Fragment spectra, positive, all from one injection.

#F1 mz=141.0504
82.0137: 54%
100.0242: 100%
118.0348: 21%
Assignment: Probably not a sample metabolite as such: magnesium adduct ion, MgC4H9N2O2+. Estimated probability 0.66. RT = 32 s

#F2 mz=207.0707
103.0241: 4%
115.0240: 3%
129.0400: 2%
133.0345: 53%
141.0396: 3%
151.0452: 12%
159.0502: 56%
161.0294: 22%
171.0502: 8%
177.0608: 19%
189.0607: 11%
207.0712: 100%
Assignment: Neutral losses: H2O to 189.0607, CH2O to 177.0608, 2 H2O to 171.0502, C2H6O to 161.0294. RT = 32 s

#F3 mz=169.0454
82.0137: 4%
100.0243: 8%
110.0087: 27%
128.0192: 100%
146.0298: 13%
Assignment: Probably not a sample metabolite as such: magnesium adduct ion, MgC5H9N2O3+. Estimated probability 0.93. RT = 33 s

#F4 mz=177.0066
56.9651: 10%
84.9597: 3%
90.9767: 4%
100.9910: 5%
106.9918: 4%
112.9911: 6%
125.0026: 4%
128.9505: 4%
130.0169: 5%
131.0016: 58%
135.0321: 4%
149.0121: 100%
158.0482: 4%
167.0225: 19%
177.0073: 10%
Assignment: Probably not a sample metabolite as such: calcium adduct ion, CaC4H9O5+. Estimated probability 0.97. RT = 33 s

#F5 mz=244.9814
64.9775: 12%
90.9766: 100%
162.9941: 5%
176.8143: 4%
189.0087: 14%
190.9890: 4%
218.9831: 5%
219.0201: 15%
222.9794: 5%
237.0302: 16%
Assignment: Likely inorganic or metal-containing ion. This scan alone may not settle the call. Estimated probability 0.78. RT = 33 s

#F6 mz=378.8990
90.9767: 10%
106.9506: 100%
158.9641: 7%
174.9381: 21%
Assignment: Likely inorganic or metal-containing ion. Estimated probability 0.80. RT = 34 s

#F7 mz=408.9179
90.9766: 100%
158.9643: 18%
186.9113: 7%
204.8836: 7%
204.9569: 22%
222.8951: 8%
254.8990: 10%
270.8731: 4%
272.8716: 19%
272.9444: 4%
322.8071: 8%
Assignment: Likely inorganic or metal-containing ion. Estimated probability 0.80. RT = 35 s

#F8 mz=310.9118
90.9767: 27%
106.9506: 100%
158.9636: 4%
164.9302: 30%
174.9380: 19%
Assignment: Likely inorganic or metal-containing ion. Estimated probability 0.80. RT = 35 s

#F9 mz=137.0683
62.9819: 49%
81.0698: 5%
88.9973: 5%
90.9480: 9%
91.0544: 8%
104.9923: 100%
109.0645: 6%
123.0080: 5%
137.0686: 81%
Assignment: Unknown. RT = 35 s

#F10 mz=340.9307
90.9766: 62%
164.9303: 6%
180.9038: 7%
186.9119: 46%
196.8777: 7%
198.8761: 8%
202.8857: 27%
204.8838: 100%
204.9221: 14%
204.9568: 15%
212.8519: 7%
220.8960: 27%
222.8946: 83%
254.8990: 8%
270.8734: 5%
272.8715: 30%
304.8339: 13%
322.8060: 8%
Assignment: Likely inorganic or metal-containing ion. Estimated probability 0.80. RT = 35 s

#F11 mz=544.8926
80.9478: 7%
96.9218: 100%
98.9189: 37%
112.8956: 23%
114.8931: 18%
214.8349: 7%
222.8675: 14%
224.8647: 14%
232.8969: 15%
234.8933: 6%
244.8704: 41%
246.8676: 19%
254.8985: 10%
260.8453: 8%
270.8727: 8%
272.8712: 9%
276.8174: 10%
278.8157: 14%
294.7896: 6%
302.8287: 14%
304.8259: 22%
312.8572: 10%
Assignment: Likely inorganic or metal-containing ion. Estimated probability 0.80. RT = 35 s

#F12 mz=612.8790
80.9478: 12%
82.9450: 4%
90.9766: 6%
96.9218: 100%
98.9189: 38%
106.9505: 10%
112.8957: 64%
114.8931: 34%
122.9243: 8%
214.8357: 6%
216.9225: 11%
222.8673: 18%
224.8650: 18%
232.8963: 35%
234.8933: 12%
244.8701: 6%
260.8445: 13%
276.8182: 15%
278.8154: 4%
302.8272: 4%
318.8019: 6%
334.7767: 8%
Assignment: Likely inorganic or metal-containing ion. Estimated probability 0.80. RT = 35 s

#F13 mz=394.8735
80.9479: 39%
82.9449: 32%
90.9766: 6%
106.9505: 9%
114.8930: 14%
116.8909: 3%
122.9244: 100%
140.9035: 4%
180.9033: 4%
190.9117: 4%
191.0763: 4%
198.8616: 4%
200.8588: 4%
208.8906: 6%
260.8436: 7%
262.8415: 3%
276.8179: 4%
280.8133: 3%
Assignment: Likely inorganic or metal-containing ion. Estimated probability 0.80. RT = 35 s

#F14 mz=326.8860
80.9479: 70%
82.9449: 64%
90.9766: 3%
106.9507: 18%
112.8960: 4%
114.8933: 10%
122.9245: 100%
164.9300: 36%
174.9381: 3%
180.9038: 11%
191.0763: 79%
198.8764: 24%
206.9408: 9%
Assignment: Likely inorganic or metal-containing ion. Estimated probability 0.80. RT = 35 s

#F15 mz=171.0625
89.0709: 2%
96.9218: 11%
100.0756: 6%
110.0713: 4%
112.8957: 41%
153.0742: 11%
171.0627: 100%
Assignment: Best ion formula, uncertain: C6H12NaO4+. This scan alone may not settle the call. RT = 36 s

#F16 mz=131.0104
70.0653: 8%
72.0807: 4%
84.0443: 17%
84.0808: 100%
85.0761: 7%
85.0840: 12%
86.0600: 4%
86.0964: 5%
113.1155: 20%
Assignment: Unassigned. RT = 36 s

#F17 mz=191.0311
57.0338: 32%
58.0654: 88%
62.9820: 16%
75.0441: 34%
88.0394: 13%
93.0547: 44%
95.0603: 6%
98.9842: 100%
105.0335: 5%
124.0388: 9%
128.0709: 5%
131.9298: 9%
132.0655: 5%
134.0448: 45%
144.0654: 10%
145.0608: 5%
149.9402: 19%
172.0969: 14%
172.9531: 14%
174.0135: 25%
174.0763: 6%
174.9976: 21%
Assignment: Composition C3H12O7P+; not identified further. This ion alone may not settle the call. RT = 38 s

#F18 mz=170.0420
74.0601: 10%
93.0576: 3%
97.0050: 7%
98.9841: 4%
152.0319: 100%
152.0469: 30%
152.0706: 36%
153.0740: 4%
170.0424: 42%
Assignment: Likely glutamic acid, NC(CCC(=O)O)C(=O)O (C5H9NO4, [M+Na]+). Class: Carboxylic acids and derivatives. Estimated probability 0.89. RT = 38 s.
Peaks: m/z 170.0424 C5H9NNaO4+ precursor; m/z 152.0319 C5H7NNaO3+ (H2O lost); m/z 74.0601 C3H8NO+ (C2HNaO3 lost)
Structure candidates for C5H9NO4 [M+Na]+, most likely first: glutamic acid, NC(CCC(=O)O)C(=O)O: 89%; not listed: 11%

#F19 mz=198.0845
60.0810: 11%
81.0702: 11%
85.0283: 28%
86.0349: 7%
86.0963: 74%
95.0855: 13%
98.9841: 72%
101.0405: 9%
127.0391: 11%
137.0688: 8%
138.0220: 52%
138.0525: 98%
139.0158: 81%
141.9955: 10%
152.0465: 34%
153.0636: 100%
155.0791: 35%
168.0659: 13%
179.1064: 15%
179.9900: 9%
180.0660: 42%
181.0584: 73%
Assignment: Neutral losses: NH3 to 181.0584, HNCO to 155.0791, CH3NO to 153.0636. By mass alone: 85.0283 C4H5O2+, 60.0810 C3H10N+. Often a marker: 85.0283 (the acylcarnitine marker); isomers are possible. RT = 40 s

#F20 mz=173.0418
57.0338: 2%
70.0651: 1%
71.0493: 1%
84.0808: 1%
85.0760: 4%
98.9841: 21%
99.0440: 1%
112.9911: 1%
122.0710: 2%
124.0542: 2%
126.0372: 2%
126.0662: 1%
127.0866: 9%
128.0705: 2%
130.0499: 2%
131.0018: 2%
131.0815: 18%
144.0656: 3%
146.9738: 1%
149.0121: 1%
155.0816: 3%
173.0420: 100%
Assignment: By mass alone: 71.0493 C4H7O+, 57.0338 C3H5O+. RT = 40 s

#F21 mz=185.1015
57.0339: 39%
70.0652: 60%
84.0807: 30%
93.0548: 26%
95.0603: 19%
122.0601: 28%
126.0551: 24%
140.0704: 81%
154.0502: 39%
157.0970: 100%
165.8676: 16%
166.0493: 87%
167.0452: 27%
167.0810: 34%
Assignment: By mass alone: 157.0970 C7H13N2O2+, 140.0704 C7H10NO2+, 126.0551 C6H8NO2+, 95.0603 C5H7N2+, 93.0548 C3H9O3+, 84.0807 C5H10N+, 70.0652 C4H8N+, 57.0339 C3H5O+. Often a marker: 84.0807 (lysine or pipecolate immonium), 70.0652 (proline immonium); isomers are possible. RT = 41 s

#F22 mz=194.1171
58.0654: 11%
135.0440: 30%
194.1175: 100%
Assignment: Tentatively (4-carboxyphenyl)methyl-trimethylazanium, C[N+](C)(C)Cc1ccc(C(=O)O)cc1 or a related isomer (C11H16NO2, [M]+). Estimated probability 0.52. RT = 43 s.
Peaks: m/z 194.1175 C11H16NO2+ precursor; m/z 135.0440 C8H7O2+ (C3H9N lost); m/z 58.0654 C3H8N+
Structure candidates for C11H16NO2 [M]+, most likely first: (4-carboxyphenyl)methyl-trimethylazanium, C[N+](C)(C)Cc1ccc(C(=O)O)cc1: 50%; (3-carboxyphenyl)methyl-trimethylazanium, C[N+](C)(C)Cc1cccc(C(=O)O)c1: 6%; not listed: 44%

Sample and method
Sample origin: Pan troglodytes
Acquired on: Q Exactive
Material: feces
Extract: 50% methanol
Method: LC-MS/MS, Q Exactive, DDA
Study: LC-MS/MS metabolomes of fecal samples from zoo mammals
